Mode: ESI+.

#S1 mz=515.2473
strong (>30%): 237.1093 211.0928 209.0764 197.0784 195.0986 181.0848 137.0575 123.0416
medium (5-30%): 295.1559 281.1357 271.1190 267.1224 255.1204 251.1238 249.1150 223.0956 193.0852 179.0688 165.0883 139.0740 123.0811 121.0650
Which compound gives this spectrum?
Ion formula probably C23H40NaO11+. This scan alone may not settle the call. Confidence 0.64. It comes off at 10.4 min.
Assigned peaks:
295.1559 C16H23O5+
281.1357 C13H22NaO5+
271.1190 C13H19O6+
267.1224 C14H19O5+
255.1204 C11H20NaO5+
165.0883 C8H14NaO2+
139.0740 C6H12NaO2+
121.0650 C8H9O+

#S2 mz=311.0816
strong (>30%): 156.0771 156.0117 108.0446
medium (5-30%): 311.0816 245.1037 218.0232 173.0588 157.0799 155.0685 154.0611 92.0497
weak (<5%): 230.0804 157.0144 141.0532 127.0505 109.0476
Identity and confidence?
Likely Sulfadimethoxine, COc1cc(NS(=O)(=O)c2ccc(N)cc2)nc(OC)n1 (C12H14N4O4S, [M+H]+). Likely class: Benzene and substituted derivatives. Confidence 0.79. It comes off at 4.4 min.
Ranked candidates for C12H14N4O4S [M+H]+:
Sulfadimethoxine, COc1cc(NS(=O)(=O)c2ccc(N)cc2)nc(OC)n1 (0.79)
sulphamoprine, COc1cc(OC)nc(NS(=O)(=O)c2ccc(N)cc2)n1 (0.09)
Sulfadoxine, COc1ncnc(NS(=O)(=O)c2ccc(N)cc2)c1OC (0.05)
something else (0.07)
Assigned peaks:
311.0816 C12H15N4O4S+ (precursor)
245.1037 C12H13N4O2+
218.0232 C6H8N3O4S+ (piece *S(=O)(=O)Nc1cc(OC)nc(OC)n1)
156.0771 C6H10N3O2+ (piece *Nc1cc(OC)nc(OC)n1)
156.0117 C6H6NO2S+ (piece *S(=O)(=O)c1ccc(N)cc1)
154.0611 C6H8N3O2+ (piece *Nc1cc(OC)nc(OC)n1)
108.0446 C6H6NO+
92.0497 C6H6N+ (piece *c1ccc(N)cc1)

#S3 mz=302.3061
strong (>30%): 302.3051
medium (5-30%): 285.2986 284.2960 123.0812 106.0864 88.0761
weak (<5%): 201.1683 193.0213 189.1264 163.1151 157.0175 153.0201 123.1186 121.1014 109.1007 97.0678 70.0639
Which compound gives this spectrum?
Ion C18H40NO2+, likely [M+H]+ of C18H39NO2; structure open. Confidence 0.86. It comes off at 6.5 min.
Ranked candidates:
stearic acid, CCCCCCCCCCCCCCCCCC(=O)O as [M+NH4]+ (0.09)
2,2'-(Tetradecylimino)diethanol, CCCCCCCCCCCCCCN(CCO)CCO as [M+H]+ (0.04)
something else (0.87)
Assigned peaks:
302.3051 C18H40NO2+ (precursor)
284.2960 C18H38NO+
121.1014 C9H13+
109.1007 C8H13+
106.0864 C4H12NO2+
88.0761 C4H10NO+

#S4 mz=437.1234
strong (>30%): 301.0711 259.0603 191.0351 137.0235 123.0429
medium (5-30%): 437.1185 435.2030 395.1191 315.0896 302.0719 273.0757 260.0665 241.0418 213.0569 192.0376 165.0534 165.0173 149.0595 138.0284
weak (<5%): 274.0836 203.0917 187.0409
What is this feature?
Ion formula probably C24H21O8+. Confidence 0.71. It comes off at 4.0 min.
Assigned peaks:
437.1185 C24H21O8+ (precursor)
301.0711 C16H13O6+
273.0757 C15H13O5+
259.0603 C14H11O5+
191.0351 C10H7O4+
149.0595 C9H9O2+
137.0235 C7H5O3+

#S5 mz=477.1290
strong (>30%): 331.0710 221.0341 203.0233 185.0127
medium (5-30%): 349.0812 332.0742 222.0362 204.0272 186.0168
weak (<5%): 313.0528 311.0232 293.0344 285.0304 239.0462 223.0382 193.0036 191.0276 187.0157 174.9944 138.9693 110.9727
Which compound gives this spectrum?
Reads as metal adduct ion. Confidence 0.73. It comes off at 1.6 min.

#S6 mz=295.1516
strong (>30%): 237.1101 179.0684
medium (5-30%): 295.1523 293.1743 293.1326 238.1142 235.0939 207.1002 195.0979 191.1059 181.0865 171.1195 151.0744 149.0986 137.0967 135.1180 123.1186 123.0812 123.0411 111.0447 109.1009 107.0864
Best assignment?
Ion formula probably C14H24NaO5+. The call may need more than this one scan. Confidence 0.64. It comes off at 10.1 min.
Ranked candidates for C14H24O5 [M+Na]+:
CC(=O)OC1CC(C(C)(C)O)C(OC(C)=O)CC1C (0.17)
CC(=O)OCC(C)C1OCC(OC(C)=O)C(C)C1C (0.03)
CCC1(C(C)C)OC(OC(C)=O)C(OC(C)=O)C1C (0.03)
something else (0.77)
Assigned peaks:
295.1523 C14H24NaO5+ (precursor)
235.0939 C11H16NaO4+
207.1002 C10H16NaO3+
191.1059 C12H15O2+
137.0967 C9H13O+
111.0447 C6H7O2+
109.1009 C8H13+
107.0864 C8H11+

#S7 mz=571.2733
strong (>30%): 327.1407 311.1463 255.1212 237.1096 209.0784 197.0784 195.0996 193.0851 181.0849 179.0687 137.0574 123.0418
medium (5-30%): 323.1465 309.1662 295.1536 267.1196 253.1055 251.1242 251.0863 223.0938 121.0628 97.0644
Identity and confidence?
Tentative formulas, best first: C26H44NaO12+ (95% of fragment height). It comes off at 10.1 min.

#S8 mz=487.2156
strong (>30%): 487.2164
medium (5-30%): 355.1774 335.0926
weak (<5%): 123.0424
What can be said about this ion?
Composition C21H36NaO11+; not identified further. This scan alone may not settle the call. It comes off at 3.9 min.

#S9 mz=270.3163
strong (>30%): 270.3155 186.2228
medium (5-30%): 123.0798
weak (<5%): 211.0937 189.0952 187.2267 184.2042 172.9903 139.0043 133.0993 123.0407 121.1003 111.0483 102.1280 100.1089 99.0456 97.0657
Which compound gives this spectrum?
Composition C18H40N+; not identified further. This scan alone may not settle the call. Confidence 0.96. It comes off at 6.7 min.
Assigned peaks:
270.3155 C18H40N+ (precursor)
186.2228 C12H28N+
102.1280 C6H16N+

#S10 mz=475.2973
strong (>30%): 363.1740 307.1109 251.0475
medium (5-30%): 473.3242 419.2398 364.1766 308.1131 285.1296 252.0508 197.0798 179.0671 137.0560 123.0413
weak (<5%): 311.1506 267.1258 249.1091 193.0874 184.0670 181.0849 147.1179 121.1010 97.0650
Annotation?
Ion C28H44O4P+, likely [M+H]+ of C28H43O4P; structure open. Likely class: Organic phosphoric acids and derivatives. Confidence 0.87. It comes off at 8.3 min.
Ranked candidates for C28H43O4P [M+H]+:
bis(2,4-ditert-butylphenyl) hydrogen phosphate, CC(C)(C)c1ccc(OP(=O)(O)Oc2ccc(C(C)(C)C)cc2C(C)(C)C)c(C(C)(C)C)c1 (0.30)
bis(2,6-ditert-butylphenyl) hydrogen phosphate, CC(C)(C)c1cccc(C(C)(C)C)c1OP(=O)(O)Oc1c(C(C)(C)C)cccc1C(C)(C)C (0.07)
CC(C)(C)CC(C)(C)c1ccc(OP(=O)(O)Oc2ccc(C(C)(C)CC(C)(C)C)cc2)cc1 (0.04)
bis(3,5-ditert-butylphenyl) hydrogen phosphate, CC(C)(C)c1cc(OP(=O)(O)Oc2cc(C(C)(C)C)cc(C(C)(C)C)c2)cc(C(C)(C)C)c1 (0.03)
something else (0.56)
Assigned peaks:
363.1740 C20H28O4P+
307.1109 C16H20O4P+
251.0475 C12H12O4P+

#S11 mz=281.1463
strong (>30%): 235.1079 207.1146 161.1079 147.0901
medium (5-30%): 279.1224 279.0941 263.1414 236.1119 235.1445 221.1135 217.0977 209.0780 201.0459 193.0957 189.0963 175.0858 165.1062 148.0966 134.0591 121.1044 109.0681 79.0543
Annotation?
By mass alone: 148.0966 C6H14NO3+, 79.0543 C6H7+. It comes off at 4.7 min.

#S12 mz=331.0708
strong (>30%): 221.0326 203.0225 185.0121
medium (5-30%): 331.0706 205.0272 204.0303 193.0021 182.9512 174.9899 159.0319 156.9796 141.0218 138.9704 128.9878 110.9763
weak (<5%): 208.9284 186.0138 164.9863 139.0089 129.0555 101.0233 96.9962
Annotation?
Tentative formulas, best first: C11H15N4O6S+ (86% of fragment height). Losses from the precursor: C6H10O4 to 185.0121. It comes off at 1.6 min.

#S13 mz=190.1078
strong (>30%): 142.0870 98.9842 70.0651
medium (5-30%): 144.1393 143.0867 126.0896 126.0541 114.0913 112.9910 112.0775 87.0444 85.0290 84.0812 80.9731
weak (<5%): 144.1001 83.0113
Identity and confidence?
Ion formula probably C8H16NO4+. Another ion of the same compound would help confirm this. It comes off at 0.3 min.

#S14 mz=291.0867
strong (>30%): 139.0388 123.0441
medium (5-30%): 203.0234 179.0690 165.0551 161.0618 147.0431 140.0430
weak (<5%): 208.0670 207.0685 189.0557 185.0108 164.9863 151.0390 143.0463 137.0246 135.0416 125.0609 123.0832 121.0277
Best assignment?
Ion formula probably C15H15O6+. This scan alone may not settle the call. Confidence 0.70. It comes off at 1.8 min.
Ranked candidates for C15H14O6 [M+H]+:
epicatechin, Oc1cc(O)c2c(c1)OC(c1ccc(O)c(O)c1)C(O)C2 (0.12)
something else (0.88)
Assigned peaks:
189.0557 C11H9O3+
165.0551 C9H9O3+
139.0388 C7H7O3+
121.0277 C7H5O2+

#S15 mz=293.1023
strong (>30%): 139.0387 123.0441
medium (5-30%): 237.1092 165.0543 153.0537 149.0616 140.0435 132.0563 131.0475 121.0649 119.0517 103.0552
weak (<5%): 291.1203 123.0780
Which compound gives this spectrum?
Tentatively Oc1cc(O)c(CC(O)Cc2ccc(O)c(O)c2)c(O)c1 (C15H16O6, [M+H]+). Confidence 0.65. It comes off at 3.2 min.
Ranked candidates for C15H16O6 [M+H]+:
Oc1cc(O)c(CC(O)Cc2ccc(O)c(O)c2)c(O)c1 (0.65)
Oc1cc(O)c(CCC(O)c2cccc(O)c2O)c(O)c1 (0.05)
Oc1cc(O)cc(CC(O)Cc2c(O)cc(O)cc2O)c1 (0.04)
something else (0.26)
Assigned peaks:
165.0543 C9H9O3+
139.0387 C7H7O3+
121.0649 C8H9O+
103.0552 C8H7+

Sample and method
Source given for the study: food metagenome
Acquired on: maXis
Study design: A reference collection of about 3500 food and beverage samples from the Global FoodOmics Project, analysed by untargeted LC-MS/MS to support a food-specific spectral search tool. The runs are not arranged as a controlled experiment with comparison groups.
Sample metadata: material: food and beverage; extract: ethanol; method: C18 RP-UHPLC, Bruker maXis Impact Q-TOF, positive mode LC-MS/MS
Project: Global Foodomics dataset 3500
MassIVE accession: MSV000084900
